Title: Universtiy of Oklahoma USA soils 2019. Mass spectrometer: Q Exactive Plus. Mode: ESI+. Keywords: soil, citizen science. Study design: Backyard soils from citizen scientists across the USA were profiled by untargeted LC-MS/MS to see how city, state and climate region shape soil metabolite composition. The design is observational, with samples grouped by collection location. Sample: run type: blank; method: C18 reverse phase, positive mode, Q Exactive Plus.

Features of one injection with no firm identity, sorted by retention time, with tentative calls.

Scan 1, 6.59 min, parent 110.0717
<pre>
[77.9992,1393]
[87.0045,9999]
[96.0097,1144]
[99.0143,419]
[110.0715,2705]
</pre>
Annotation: Ion formula probably C5H8N3+. This scan alone may not settle the call. Some main peaks are unassigned, so the spectrum may be mixed.

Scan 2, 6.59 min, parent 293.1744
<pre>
[57.0707,2937] [C4H9+]
[111.0445,2121] [C6H7O2+ loss of C11H18O2]
[153.0545,1929] [C8H9O3+ loss of C9H16O]
[181.0496,2920] [C9H9O4+ loss of C8H16]
[191.1066,456] [C12H15O2+ loss of C5H10O2]
[195.1013,1130] [C11H15O3+ loss of C6H10O]
[209.1168,4199] [C12H17O3+ loss of C5H8O]
[237.1119,9999] [C13H17O4+ loss of C4H8]
[293.1735,2839] [C17H25O4+ (precursor)]
</pre>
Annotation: Likely formula C17H24O4 ([M+H]+, ion C17H25O4+).

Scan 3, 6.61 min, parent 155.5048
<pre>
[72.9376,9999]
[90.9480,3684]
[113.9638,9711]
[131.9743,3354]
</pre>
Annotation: Reads as inorganic or metal-containing ion.

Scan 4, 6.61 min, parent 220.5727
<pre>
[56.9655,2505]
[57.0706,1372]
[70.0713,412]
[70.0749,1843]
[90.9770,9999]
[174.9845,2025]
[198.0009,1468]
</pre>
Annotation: Reads as inorganic or metal-containing ion.

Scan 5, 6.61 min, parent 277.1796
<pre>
[57.0706,3645] [C4H9+]
[179.1064,2619] [C11H15O2+ loss of C6H10O]
[219.1383,391] [C14H19O2+ loss of C3H6O]
[235.1687,9413] [C15H23O2+ loss of C2H2O]
[277.1792,9999] [C17H25O3+ (precursor)]
</pre>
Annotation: [M+H]+ of C17H24O3; a weak lead is (2,6-ditert-butyl-4-formylphenyl) acetate, CC(=O)Oc1c(C(C)(C)C)cc(C=O)cc1C(C)(C)C or something close to it.
Ranked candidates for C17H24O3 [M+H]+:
- (2,6-ditert-butyl-4-formylphenyl) acetate, CC(=O)Oc1c(C(C)(C)C)cc(C=O)cc1C(C)(C)C, p=0.38
- (2,4-ditert-butyl-6-formylphenyl) acetate, CC(=O)Oc1c(C=O)cc(C(C)(C)C)cc1C(C)(C)C, p=0.05
- (3,6-ditert-butyl-2-formylphenyl) acetate, CC(=O)Oc1c(C(C)(C)C)ccc(C(C)(C)C)c1C=O, p=0.03
- CC(=O)OC=C1C=C(C(C)(C)C)C(=O)C(C(C)(C)C)=C1, p=0.03
- other, p=0.51

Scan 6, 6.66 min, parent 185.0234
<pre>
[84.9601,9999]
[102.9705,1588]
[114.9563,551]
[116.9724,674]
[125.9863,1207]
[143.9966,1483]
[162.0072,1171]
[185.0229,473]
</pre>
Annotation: Reads as calcium adduct ion (CaC5H9N2O3+).

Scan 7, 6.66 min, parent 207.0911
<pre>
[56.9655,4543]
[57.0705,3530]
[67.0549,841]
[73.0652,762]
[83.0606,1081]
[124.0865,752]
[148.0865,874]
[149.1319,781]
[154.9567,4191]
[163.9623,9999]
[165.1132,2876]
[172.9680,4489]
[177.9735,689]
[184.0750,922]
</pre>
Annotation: Low-mass fragments fit 83.0606 C4H7N2+, 73.0652 C4H9O+, 67.0549 C5H7+, 57.0705 C4H9+.

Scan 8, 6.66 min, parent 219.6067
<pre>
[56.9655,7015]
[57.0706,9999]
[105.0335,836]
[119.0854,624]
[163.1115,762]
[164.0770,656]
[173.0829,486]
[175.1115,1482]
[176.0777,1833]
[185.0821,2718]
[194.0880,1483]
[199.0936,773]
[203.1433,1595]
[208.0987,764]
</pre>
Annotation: Not annotated.
